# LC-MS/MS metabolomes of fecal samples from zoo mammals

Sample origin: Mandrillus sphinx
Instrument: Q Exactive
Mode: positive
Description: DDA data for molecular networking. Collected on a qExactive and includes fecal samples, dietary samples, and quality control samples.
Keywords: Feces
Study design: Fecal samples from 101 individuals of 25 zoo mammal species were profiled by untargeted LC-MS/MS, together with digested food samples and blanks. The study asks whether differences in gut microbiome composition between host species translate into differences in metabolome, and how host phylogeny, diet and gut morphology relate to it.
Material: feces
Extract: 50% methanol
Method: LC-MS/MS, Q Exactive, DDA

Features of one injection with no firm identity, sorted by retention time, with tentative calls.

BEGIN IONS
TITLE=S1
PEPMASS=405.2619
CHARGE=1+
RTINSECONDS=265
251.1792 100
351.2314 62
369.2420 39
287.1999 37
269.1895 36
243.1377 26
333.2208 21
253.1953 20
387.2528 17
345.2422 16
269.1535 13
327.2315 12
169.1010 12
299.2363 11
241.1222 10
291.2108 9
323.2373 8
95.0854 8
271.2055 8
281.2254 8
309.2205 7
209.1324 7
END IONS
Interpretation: Ion formula C24H37O5+; adduct and structure open. Estimated probability 1.00.
Fragment ions: 95.0854: C7H11+ | 169.1010: C13H13+ | 209.1324: C16H17+ | 243.1377: C16H19O2+ | 253.1953: C19H25+ | 269.1895: C19H25O+ | 271.2055: C19H27O+ | 281.2254: C21H29+ | 287.1999: C19H27O2+ | 291.2108: C22H27+ | 299.2363: C21H31O+ | 309.2205: C22H29O+ (C2H8O4 lost) | 323.2373: C23H31O+ (CH6O4 lost) | 327.2315: C22H31O2+ (C2H6O3 lost) | 333.2208: C24H29O+ (H8O4 lost) | 345.2422: C22H33O3+ (C2H4O2 lost) | 351.2314: C24H31O2+ (3 H2O lost) | 369.2420: C24H33O3+ (2 H2O lost) | 387.2528: C24H35O4+ (H2O lost)

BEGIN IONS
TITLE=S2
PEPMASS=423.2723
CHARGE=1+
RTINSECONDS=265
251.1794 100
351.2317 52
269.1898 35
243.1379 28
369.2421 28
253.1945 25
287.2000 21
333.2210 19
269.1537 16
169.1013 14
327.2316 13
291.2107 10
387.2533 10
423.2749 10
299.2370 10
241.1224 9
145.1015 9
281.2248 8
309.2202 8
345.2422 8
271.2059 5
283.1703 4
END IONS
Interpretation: C24H39O6+; most likely C24H38O6 as [M+H]+. No structure assigned. Much of the strong signal is not assigned to this ion.

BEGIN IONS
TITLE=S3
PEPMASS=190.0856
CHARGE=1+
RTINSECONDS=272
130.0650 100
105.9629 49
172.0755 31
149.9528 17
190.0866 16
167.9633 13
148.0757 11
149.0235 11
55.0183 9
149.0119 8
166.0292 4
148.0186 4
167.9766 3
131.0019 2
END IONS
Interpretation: Tentatively Indole-3-propionic acid, O=C(O)CCc1c[nH]c2ccccc12 or a related isomer (C11H11NO2, [M+H]+). Likely class: Indoles and derivatives. Estimated probability 0.58.
Ranked candidates for C11H11NO2 [M+H]+: Indole-3-propionic acid, O=C(O)CCc1c[nH]c2ccccc12 (0.34) | other (0.66)
Fragment ions: 55.0183: C3H3O+ | 130.0650: C9H8N+ (C2H4O2 lost) | 148.0757: C9H10NO+ (C2H2O lost) | 172.0755: C11H10NO+ (H2O lost) | 190.0866: C11H12NO2+ (precursor)

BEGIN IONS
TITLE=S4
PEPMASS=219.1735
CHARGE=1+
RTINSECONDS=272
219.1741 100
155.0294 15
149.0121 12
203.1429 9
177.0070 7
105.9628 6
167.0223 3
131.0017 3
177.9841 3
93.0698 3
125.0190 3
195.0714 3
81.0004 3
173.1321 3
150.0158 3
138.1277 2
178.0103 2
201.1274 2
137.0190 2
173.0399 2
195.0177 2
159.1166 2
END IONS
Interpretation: Ion formula C15H23O+; adduct and structure open. This ion alone may not settle the call.

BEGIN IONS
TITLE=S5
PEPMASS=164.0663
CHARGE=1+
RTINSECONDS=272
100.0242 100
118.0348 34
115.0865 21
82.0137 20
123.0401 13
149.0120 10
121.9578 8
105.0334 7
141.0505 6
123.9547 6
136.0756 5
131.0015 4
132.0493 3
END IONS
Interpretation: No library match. No formula scored well.

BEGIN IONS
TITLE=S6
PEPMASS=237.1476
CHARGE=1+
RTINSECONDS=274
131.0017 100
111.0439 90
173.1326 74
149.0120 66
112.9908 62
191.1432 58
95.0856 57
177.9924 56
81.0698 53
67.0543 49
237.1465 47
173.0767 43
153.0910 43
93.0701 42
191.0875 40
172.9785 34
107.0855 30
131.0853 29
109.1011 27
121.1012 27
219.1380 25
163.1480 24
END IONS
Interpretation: Ion formula C14H21O3+; adduct and structure open. Estimated probability 1.00.
Fragment ions: 67.0543: C5H7+ | 81.0698: C6H9+ | 93.0701: C7H9+ | 95.0856: C7H11+ | 107.0855: C8H11+ | 109.1011: C8H13+ | 111.0439: C6H7O2+ | 121.1012: C9H13+ | 131.0853: C10H11+ | 153.0910: C9H13O2+ (C5H8O lost) | 163.1480: C12H19+ (C2H2O3 lost) | 173.1326: C13H17+ (CH2O2 + H2O lost) | 191.1432: C13H19O+ (CH2O2 lost) | 219.1380: C14H19O2+ (H2O lost) | 237.1465: C14H21O3+ (precursor)

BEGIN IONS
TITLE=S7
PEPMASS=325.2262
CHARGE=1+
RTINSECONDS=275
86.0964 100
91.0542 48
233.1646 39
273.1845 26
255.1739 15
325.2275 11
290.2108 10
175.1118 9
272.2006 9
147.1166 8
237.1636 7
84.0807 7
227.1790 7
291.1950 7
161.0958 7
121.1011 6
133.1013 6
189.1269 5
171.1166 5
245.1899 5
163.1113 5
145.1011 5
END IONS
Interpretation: Likely Denatonium, CC[N+](CC)(CC(=O)Nc1c(C)cccc1C)Cc1ccccc1 (C21H29N2O, [M]+). Estimated probability 0.83.
Ranked candidates for C21H29N2O [M]+: Denatonium, CC[N+](CC)(CC(=O)Nc1c(C)cccc1C)Cc1ccccc1 (0.83) | other (0.17)
Fragment ions: 84.0807: C5H10N+ | 86.0964: C5H12N+ | 91.0542: C7H7+ benzyl/tropylium | 121.1011: C9H13+ | 133.1013: C10H13+ | 145.1011: C11H13+ | 147.1166: C11H15+ | 161.0958: C11H13O+ | 163.1113: C11H15O+ | 171.1166: C13H15+ | 175.1118: C12H15O+ | 189.1269: C13H17O+ | 227.1790: C17H23+ (C4H6N2O lost) | 233.1646: C14H21N2O+ (C7H8 lost) | 237.1636: C18H21+ (C3H8N2O lost) | 245.1899: C17H25O+ (C4H4N2 lost) | 255.1739: C18H23O+ (C3H6N2 lost) | 272.2006: C18H26NO+ (C3H3N lost) | 325.2275: C21H29N2O+ (precursor)

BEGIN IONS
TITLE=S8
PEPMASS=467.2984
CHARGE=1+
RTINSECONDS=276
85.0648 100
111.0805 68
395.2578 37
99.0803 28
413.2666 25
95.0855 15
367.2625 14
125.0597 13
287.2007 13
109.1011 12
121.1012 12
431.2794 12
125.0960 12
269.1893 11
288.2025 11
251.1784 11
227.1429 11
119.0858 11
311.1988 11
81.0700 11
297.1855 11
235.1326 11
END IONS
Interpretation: C26H43O7+; most likely C26H42O7 as [M+H]+. No structure assigned. Estimated probability 0.73.
Fragment ions: 81.0700: C6H9+ | 85.0648: C5H9O+ | 95.0855: C7H11+ | 99.0803: C6H11O+ | 109.1011: C8H13+ | 111.0805: C7H11O+ | 119.0858: C9H11+ | 121.1012: C9H13+ | 125.0597: C7H9O2+ | 125.0960: C8H13O+ | 227.1429: C16H19O+ | 235.1326: C14H19O3+ | 251.1784: C19H23+ | 287.2007: C19H27O2+ | 367.2625: C25H35O2+ | 395.2578: C26H35O3+ (H8O4 lost) | 431.2794: C26H39O5+ (2 H2O lost)

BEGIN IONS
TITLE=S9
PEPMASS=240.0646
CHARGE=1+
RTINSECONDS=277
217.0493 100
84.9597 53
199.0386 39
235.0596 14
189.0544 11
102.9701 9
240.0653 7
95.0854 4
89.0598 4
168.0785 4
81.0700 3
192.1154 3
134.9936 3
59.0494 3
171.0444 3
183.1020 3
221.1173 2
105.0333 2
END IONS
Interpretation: Probably not a sample metabolite as such: calcium adduct ion, CaC8H14N3O3+. Estimated probability 0.84.

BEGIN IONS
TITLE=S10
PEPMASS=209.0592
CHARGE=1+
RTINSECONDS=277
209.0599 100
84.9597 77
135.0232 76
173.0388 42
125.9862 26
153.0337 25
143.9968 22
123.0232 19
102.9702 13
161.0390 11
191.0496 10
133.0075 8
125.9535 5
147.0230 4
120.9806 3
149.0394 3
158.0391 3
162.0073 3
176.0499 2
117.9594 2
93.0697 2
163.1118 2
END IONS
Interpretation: Probably not a sample metabolite as such: calcium adduct ion, CaC8H13N2O2+. This scan alone may not settle the call. Estimated probability 0.69.

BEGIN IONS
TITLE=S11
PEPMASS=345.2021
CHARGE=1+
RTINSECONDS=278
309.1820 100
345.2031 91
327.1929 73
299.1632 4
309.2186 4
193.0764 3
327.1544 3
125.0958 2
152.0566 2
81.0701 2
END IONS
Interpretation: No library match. Tentative formulas, best first: C19H30NaO4+, score 0.20; C16H34KO5+, score 0.09. Precursor loses H2O to 327.1929, 2 H2O to 309.1820.

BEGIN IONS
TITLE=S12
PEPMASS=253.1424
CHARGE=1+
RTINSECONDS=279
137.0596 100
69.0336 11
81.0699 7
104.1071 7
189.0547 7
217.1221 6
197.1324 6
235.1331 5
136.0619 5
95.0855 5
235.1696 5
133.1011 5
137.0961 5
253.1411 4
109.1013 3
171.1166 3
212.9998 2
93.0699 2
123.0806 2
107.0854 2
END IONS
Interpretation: C14H21O4+; most likely C14H20O4 as [M+H]+. No structure assigned. This scan alone may not settle the call. Estimated probability 0.85.
Fragment ions: 69.0336: C4H5O+ | 81.0699: C6H9+ | 95.0855: C7H11+ | 133.1011: C10H13+ | 137.0596: C8H9O2+ | 137.0961: C9H13O+ | 217.1221: C14H17O2+ (2 H2O lost) | 235.1331: C14H19O3+ (H2O lost) | 253.1411: C14H21O4+ (precursor)

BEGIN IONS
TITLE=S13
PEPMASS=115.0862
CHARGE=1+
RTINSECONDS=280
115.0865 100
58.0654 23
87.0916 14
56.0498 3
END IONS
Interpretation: Tentatively 1,3-Dimethyl-2-imidazolidinone, CN1CCN(C)C1=O (C5H10N2O, [M+H]+). Estimated probability 0.68.
Ranked candidates for C5H10N2O [M+H]+: 1,3-Dimethyl-2-imidazolidinone, CN1CCN(C)C1=O (0.68) | 1-methylpiperazin-2-one, CN1CCNCC1=O (0.07) | other (0.25)
Fragment ions: 56.0498: C3H6N+ (C2H5NO lost) | 58.0654: C3H8N+ (C2H3NO lost) | 87.0916: C4H11N2+ (CO lost) | 115.0865: C5H11N2O+ (precursor)

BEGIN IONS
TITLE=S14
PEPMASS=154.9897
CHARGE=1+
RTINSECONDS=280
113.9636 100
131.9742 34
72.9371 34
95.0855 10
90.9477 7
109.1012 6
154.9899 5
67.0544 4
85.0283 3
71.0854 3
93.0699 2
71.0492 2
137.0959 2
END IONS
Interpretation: Reads as inorganic or metal-containing ion. Estimated probability 0.80.

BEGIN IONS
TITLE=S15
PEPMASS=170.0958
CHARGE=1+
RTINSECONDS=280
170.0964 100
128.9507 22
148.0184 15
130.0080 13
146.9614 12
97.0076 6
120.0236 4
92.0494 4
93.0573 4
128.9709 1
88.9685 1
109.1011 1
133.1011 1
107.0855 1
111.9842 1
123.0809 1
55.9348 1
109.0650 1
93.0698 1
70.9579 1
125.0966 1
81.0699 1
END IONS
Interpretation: Ion formula probably C12H12N+.

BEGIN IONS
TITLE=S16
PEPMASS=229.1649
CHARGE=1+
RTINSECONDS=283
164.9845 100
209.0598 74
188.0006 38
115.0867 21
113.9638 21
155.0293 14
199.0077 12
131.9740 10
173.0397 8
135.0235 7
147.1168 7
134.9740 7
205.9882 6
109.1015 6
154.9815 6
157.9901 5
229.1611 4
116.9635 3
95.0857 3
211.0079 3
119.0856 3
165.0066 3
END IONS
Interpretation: Ion formula C10H21N4O2+; adduct and structure open. This scan alone may not settle the call. Much of the strong signal is not assigned to this ion.

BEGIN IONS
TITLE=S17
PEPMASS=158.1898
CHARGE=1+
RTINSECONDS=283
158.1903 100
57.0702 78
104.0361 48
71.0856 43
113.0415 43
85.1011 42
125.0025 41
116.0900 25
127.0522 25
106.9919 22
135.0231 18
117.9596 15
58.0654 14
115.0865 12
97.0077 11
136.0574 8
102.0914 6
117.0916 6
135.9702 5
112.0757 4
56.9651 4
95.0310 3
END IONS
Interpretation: Ion formula C10H24N+; adduct and structure open.

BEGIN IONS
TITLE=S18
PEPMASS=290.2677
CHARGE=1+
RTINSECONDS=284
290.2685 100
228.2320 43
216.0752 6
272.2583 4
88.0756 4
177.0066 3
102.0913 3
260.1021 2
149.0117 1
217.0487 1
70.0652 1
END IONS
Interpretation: Likely 2-[decyl-[2-(2-hydroxyethoxy)ethyl]amino]ethanol, CCCCCCCCCCN(CCO)CCOCCO or a close isomer (C16H35NO3, [M+H]+). Estimated probability 0.75.
Ranked candidates for C16H35NO3 [M+H]+: 2-[decyl-[2-(2-hydroxyethoxy)ethyl]amino]ethanol, CCCCCCCCCCN(CCO)CCOCCO (0.75) | other (0.25)
Fragment ions: 88.0756: C4H10NO+ | 102.0913: C5H12NO+ | 228.2320: C14H30NO+ (C2H6O2 lost) | 272.2583: C16H34NO2+ (H2O lost) | 290.2685: C16H36NO3+ (precursor)

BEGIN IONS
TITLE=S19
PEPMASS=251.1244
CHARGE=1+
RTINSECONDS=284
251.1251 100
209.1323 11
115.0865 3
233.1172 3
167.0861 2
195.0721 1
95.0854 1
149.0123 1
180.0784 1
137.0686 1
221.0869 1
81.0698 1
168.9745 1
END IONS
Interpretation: Ion formula C12H20NaO4+; adduct and structure open. This scan alone may not settle the call.

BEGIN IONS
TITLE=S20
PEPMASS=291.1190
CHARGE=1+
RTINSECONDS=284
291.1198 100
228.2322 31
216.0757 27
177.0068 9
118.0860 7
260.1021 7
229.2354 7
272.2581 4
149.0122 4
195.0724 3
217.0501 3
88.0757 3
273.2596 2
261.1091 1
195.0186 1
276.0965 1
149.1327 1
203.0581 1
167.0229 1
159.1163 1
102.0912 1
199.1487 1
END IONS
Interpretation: Ion formula probably C14H20NaO5+.

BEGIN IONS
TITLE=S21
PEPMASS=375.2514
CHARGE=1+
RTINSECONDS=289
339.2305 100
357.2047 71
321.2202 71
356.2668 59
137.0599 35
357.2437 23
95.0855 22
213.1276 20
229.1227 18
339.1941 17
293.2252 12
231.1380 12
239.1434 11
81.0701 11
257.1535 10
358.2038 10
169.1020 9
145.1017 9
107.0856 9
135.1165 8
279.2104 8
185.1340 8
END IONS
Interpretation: Ion formula C23H35O4+; adduct and structure open.

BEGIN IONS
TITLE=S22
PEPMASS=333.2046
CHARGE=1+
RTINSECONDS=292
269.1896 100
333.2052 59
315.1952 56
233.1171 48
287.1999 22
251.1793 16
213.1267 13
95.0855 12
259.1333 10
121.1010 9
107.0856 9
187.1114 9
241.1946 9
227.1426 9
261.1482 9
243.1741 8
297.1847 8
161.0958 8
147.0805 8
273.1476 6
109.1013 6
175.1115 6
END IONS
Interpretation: C20H29O4+; most likely C20H28O4 as [M+H]+. No structure assigned. This scan alone may not settle the call. Estimated probability 0.77.
Ranked candidates for C20H28O4 [M+H]+: CC(C)(O)c1ccc2c(c1)C(O)CC1C(C)(C(=O)O)CCCC21C (0.29) | C=CC1(C)CCC2=C(C(=O)CC3C(C)(C(=O)O)CCCC23C)C1O (0.25) | other (0.46)
Fragment ions: 95.0855: C7H11+ | 107.0856: C8H11+ | 109.1013: C8H13+ | 121.1010: C9H13+ | 147.0805: C10H11O+ | 161.0958: C11H13O+ | 175.1115: C12H15O+ | 187.1114: C13H15O+ | 213.1267: C15H17O+ | 227.1426: C16H19O+ | 233.1171: C14H17O3+ | 241.1946: C18H25+ (C2H4O4 lost) | 243.1741: C17H23O+ (C3H6O3 lost) | 251.1793: C19H23+ (CH6O4 lost) | 259.1333: C16H19O3+ (C4H10O lost) | 261.1482: C16H21O3+ (C4H8O lost) | 269.1896: C19H25O+ (CH2O2 + H2O lost) | 273.1476: C17H21O3+ (C3H8O lost) | 287.1999: C19H27O2+ (CH2O2 lost) | 297.1847: C20H25O2+ (2 H2O lost) | 315.1952: C20H27O3+ (H2O lost) | 333.2052: C20H29O4+ (precursor)
